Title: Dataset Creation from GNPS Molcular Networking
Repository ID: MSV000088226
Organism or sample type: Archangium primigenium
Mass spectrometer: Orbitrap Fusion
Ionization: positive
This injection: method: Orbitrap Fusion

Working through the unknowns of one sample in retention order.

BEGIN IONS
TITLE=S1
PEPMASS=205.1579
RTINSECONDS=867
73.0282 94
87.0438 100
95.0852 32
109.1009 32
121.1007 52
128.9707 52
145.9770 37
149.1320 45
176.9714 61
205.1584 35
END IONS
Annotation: Ion formula C14H21O+; adduct and structure open. Some main peaks are unassigned, so the spectrum may be mixed.

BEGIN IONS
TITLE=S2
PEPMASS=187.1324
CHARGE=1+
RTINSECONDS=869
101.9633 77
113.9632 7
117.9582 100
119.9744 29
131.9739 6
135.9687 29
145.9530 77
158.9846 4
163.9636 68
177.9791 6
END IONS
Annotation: Best ion formula, uncertain: C10H19O3+. The call may need more than this one scan. Some main peaks are unassigned, so the spectrum may be mixed.

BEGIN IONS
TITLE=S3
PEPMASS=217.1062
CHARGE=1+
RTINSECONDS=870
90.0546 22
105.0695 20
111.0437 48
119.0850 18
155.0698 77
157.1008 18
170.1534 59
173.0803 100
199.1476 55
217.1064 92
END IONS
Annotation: [M+H]+ of C10H16O5; a weak lead is Lactone G (AA-DEG), O=C1CCCCC(=O)OCCOCCO1 or something close to it.
Possible structures for C10H16O5 [M+H]+ (probability): Lactone G (AA-DEG), O=C1CCCCC(=O)OCCOCCO1: 25%; something else: 75%
Annotated peaks: 105.0695 C8H9+; 111.0437 C6H7O2+; 119.0850 C9H11+; 155.0698 C8H11O3+; 173.0803 C8H13O4+; 217.1064 C10H17O5+ precursor

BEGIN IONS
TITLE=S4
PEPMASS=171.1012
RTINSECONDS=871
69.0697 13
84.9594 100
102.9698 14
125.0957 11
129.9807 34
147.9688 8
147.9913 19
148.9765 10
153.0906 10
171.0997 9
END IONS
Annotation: Ion formula C9H15O3+; adduct and structure open. Another ion of the same compound would help confirm this. Some main peaks are unassigned, so the spectrum may be mixed.

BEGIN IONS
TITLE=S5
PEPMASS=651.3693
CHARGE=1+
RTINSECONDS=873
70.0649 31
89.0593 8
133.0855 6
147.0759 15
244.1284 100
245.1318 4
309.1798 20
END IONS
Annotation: Best ion formula, uncertain: C31H51N6O9+.
Annotated peaks: 70.0649 C4H8N+; 147.0759 C5H11N2O3+; 244.1284 C10H18N3O4+; 309.1798 C16H25N2O4+

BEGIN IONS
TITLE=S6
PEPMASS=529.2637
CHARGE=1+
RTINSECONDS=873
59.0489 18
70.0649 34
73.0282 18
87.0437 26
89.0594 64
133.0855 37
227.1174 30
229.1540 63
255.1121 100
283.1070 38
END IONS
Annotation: Best ion formula, uncertain: C27H37N4O7+. Another ion of the same compound would help confirm this.
Annotated peaks: 59.0489 C3H7O+; 70.0649 C4H8N+; 73.0282 C3H5O2+; 87.0437 C4H7O2+; 227.1174 C14H15N2O+; 229.1540 C11H21N2O3+; 255.1121 C15H15N2O2+; 283.1070 C16H15N2O3+

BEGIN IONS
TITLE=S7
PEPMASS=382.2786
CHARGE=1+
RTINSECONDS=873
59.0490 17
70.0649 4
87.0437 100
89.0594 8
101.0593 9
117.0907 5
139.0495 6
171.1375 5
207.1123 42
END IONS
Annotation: Ion C18H40NO7+, likely [M+NH4]+ of C18H36O7; structure open.
Annotated peaks: 59.0490 C3H7O+; 87.0437 C4H7O2+; 89.0594 C4H9O2+; 101.0593 C5H9O2+; 117.0907 C6H13O2+; 171.1375 C10H19O2+

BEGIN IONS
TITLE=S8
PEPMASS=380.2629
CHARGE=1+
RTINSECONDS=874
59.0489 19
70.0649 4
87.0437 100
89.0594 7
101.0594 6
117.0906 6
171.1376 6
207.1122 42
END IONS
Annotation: Fragments with one fitting formula: 171.1376 C10H19O2+, 117.0906 C6H13O2+, 101.0594 C5H9O2+, 89.0594 C4H9O2+, 87.0437 C4H7O2+, 59.0489 C3H7O+.

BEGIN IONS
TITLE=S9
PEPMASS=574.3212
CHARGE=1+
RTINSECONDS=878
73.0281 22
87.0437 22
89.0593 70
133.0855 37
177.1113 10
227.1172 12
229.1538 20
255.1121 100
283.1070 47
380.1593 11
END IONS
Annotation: Best ion formula, uncertain: C28H48NO11+. The call may need more than this one scan.

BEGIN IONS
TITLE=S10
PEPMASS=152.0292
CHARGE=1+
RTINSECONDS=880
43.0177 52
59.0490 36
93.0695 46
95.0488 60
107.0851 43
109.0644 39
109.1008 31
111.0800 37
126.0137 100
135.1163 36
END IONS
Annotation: Unassigned.

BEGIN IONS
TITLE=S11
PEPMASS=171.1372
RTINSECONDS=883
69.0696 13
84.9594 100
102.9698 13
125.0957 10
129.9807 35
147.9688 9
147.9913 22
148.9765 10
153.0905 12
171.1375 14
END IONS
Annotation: Ion C10H19O2+, likely [M+H]+ of C10H18O2; structure open. Some main peaks are unassigned, so the spectrum may be mixed.

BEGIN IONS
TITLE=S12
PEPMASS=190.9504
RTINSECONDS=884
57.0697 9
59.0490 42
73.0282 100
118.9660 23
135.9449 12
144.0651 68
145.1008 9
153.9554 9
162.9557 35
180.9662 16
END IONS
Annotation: Mass differences fit CO to 162.9557.

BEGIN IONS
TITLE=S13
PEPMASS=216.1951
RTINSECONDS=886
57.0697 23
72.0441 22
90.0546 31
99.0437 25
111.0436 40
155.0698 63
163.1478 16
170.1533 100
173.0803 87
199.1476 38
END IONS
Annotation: Best ion formula, uncertain: C12H26NO2+.
Annotated peaks: 57.0697 C4H9+; 72.0441 C3H6NO+; 90.0546 C3H8NO2+; 99.0437 C5H7O2+; 163.1478 C12H19+; 170.1533 C10H20NO+

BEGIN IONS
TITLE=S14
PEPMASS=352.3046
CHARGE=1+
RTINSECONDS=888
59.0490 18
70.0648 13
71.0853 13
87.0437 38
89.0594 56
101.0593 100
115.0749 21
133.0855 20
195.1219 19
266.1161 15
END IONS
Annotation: [M+NH4]+ of C18H38O5; a weak lead is 2-[2-[2-(2-decoxyethoxy)ethoxy]ethoxy]ethanol, CCCCCCCCCCOCCOCCOCCOCCO or something close to it. Class: Organooxygen compounds.
Annotated peaks: 59.0490 C3H7O+; 71.0853 C5H11+; 87.0437 C4H7O2+; 101.0593 C5H9O2+; 115.0749 C6H11O2+; 195.1219 C8H19O5+

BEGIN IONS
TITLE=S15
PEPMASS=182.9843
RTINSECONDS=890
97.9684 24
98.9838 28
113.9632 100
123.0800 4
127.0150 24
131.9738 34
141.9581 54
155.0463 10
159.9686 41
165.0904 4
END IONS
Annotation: Likely iron adduct ion: FeC5H7N2O2+.

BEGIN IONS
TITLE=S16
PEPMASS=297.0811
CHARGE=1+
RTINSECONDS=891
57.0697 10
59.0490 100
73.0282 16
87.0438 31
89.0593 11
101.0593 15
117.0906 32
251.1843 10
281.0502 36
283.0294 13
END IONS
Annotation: Fragments with one fitting formula: 101.0593 C5H9O2+, 89.0593 C4H9O2+, 87.0438 C4H7O2+, 73.0282 C3H5O2+, 59.0490 C3H7O+, 57.0697 C4H9+.

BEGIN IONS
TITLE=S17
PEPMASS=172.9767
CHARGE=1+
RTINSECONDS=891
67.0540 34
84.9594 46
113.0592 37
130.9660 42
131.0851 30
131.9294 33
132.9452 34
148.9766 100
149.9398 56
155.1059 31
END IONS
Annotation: Likely iron adduct ion: FeC5H6N2Na+. This scan alone may not settle the call.

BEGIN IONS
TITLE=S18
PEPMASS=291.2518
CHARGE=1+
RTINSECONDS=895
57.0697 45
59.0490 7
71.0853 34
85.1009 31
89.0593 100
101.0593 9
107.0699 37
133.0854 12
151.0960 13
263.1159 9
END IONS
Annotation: [M+H]+ of C16H34O4; a weak lead is 2-[2-(2-decoxyethoxy)ethoxy]ethanol, CCCCCCCCCCOCCOCCOCCO or something close to it.
Possible structures for C16H34O4 [M+H]+ (probability): 2-[2-(2-decoxyethoxy)ethoxy]ethanol, CCCCCCCCCCOCCOCCOCCO: 55%; 2-[2-(2-decan-2-yloxyethoxy)ethoxy]ethanol, CCCCCCCCC(C)OCCOCCOCCO: 4%; something else: 41%
Annotated peaks: 57.0697 C4H9+; 59.0490 C3H7O+; 71.0853 C5H11+; 85.1009 C6H13+; 101.0593 C5H9O2+; 107.0699 C4H11O3+; 151.0960 C6H15O4+

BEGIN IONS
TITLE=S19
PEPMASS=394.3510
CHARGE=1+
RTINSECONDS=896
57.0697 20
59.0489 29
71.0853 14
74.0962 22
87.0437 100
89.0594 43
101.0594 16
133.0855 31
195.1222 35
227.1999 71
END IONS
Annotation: Best ion formula, uncertain: C21H48NO5+.
Annotated peaks: 57.0697 C4H9+; 59.0489 C3H7O+; 71.0853 C5H11+; 87.0437 C4H7O2+; 101.0594 C5H9O2+; 195.1222 C8H19O5+

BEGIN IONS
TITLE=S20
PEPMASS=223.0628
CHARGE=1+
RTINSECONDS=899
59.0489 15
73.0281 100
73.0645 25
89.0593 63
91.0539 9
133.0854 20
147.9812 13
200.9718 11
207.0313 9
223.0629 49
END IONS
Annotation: Fragments with one fitting formula: 133.0854 C6H13O3+, 91.0539 C7H7+, 89.0593 C4H9O2+, 73.0645 C4H9O+, 73.0281 C3H5O2+, 59.0489 C3H7O+. Often a marker: 133.0854 (polyethylene glycol unit), 89.0593 (polyethylene glycol unit); isomers are possible.

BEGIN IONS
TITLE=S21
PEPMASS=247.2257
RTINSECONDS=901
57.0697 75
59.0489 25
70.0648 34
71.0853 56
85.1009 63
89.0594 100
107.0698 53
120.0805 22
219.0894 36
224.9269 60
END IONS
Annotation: Fragments with one fitting formula: 107.0698 C4H11O3+, 89.0594 C4H9O2+, 85.1009 C6H13+, 71.0853 C5H11+, 59.0489 C3H7O+, 57.0697 C4H9+. Often a marker: 89.0594 (polyethylene glycol unit); isomers are possible.

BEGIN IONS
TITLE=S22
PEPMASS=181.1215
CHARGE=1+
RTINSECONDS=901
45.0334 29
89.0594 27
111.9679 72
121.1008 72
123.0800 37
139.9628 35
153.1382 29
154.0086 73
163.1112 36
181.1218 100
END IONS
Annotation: Ion C11H17O2+, likely [M+H]+ of C11H16O2; structure open.

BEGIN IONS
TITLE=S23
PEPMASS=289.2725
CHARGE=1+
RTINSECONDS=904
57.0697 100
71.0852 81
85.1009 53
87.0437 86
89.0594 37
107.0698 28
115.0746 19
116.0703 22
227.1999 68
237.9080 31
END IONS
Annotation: Fragments with one fitting formula: 107.0698 C4H11O3+, 89.0594 C4H9O2+, 87.0437 C4H7O2+, 85.1009 C6H13+, 71.0852 C5H11+, 57.0697 C4H9+. Often a marker: 89.0594 (polyethylene glycol unit); isomers are possible.

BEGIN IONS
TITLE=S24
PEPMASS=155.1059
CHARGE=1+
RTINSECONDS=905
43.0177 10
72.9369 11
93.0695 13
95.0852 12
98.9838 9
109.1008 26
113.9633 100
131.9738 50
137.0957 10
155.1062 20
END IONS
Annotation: Ion C9H15O2+, likely [M+H]+ of C9H14O2; structure open. Some main peaks are unassigned, so the spectrum may be mixed.

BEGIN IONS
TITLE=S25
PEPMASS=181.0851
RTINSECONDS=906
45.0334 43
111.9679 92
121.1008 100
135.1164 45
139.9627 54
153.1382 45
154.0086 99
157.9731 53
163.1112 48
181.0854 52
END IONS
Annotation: Ion C10H13O3+, likely [M+H]+ of C10H12O3; structure open.

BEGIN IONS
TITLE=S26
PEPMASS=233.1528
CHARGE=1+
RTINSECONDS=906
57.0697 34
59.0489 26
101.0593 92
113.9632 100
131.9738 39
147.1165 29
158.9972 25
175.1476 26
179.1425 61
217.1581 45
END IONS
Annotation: Ion formula C15H21O2+; adduct and structure open.
Annotated peaks: 57.0697 C4H9+; 59.0489 C3H7O+; 101.0593 C5H9O2+; 147.1165 C11H15+; 175.1476 C13H19+; 179.1425 C12H19O+

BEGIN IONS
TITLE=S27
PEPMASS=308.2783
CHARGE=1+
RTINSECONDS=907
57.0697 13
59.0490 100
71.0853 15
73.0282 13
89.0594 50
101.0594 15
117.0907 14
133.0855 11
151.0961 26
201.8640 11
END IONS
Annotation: [M+NH4]+ of C16H34O4; a weak lead is 2-[2-(2-decoxyethoxy)ethoxy]ethanol, CCCCCCCCCCOCCOCCOCCO or something close to it.
Possible structures for C16H34O4 [M+NH4]+ (probability): 2-[2-(2-decoxyethoxy)ethoxy]ethanol, CCCCCCCCCCOCCOCCOCCO: 14%; something else: 86%
Annotated peaks: 57.0697 C4H9+; 59.0490 C3H7O+; 71.0853 C5H11+; 73.0282 C3H5O2+; 101.0594 C5H9O2+; 117.0907 C6H13O2+; 151.0961 C6H15O4+

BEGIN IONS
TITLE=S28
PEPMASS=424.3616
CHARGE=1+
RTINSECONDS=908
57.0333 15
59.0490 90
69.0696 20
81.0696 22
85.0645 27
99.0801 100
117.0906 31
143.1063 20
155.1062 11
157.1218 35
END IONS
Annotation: Ion C22H50NO6+, likely [M+NH4]+ of C22H46O6; structure open.
Annotated peaks: 57.0333 C3H5O+; 59.0490 C3H7O+; 69.0696 C5H9+; 81.0696 C6H9+; 85.0645 C5H9O+; 99.0801 C6H11O+; 117.0906 C6H13O2+; 143.1063 C8H15O2+; 155.1062 C9H15O2+; 157.1218 C9H17O2+

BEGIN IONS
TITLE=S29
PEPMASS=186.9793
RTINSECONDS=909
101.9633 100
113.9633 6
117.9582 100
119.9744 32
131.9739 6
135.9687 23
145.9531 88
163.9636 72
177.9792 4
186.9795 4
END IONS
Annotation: Likely inorganic or metal-containing ion.

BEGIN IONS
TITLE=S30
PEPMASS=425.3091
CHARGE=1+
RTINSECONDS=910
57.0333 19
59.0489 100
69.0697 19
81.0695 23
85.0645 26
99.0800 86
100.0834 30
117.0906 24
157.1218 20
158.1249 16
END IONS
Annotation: [M+H]+ of C21H44O8; a weak lead is PPG (7), CC(O)COC(C)COC(C)COC(C)COC(C)COC(C)COC(C)CO or something close to it. Class: Organooxygen compounds.
Annotated peaks: 57.0333 C3H5O+; 59.0489 C3H7O+; 69.0697 C5H9+; 81.0695 C6H9+; 85.0645 C5H9O+; 99.0800 C6H11O+; 117.0906 C6H13O2+; 157.1218 C9H17O2+

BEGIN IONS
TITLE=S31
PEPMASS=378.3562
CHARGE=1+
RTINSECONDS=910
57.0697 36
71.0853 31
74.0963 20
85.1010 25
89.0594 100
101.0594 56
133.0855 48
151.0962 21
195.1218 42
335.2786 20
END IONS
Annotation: Best ion formula, uncertain: C21H48NO4+.
Annotated peaks: 57.0697 C4H9+; 71.0853 C5H11+; 85.1010 C6H13+; 101.0594 C5H9O2+; 151.0962 C6H15O4+

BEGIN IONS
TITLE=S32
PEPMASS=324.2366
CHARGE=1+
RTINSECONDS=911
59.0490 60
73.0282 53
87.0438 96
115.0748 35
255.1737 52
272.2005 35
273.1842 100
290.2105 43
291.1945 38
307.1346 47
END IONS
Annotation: Fragments with one fitting formula: 115.0748 C6H11O2+, 87.0438 C4H7O2+, 73.0282 C3H5O2+, 59.0490 C3H7O+.

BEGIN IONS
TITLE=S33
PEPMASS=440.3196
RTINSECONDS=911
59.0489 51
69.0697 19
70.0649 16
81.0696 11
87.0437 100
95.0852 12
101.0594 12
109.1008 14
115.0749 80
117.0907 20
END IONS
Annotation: Candidate ion formulas, none certain: C21H46NO8+ (100% of fragment height). If C21H46NO8+: peaks explained: 117.0907 C6H13O2+, 115.0749 C6H11O2+, 109.1008 C8H13+, 101.0594 C5H9O2+, 95.0852 C7H11+, 87.0437 C4H7O2+, 81.0696 C6H9+, 69.0697 C5H9+, 59.0489 C3H7O+.

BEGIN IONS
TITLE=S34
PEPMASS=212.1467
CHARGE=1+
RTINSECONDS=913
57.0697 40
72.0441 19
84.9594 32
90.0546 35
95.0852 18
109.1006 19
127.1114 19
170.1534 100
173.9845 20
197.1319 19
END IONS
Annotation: Fragments with one fitting formula: 109.1006 C8H13+, 95.0852 C7H11+, 57.0697 C4H9+.
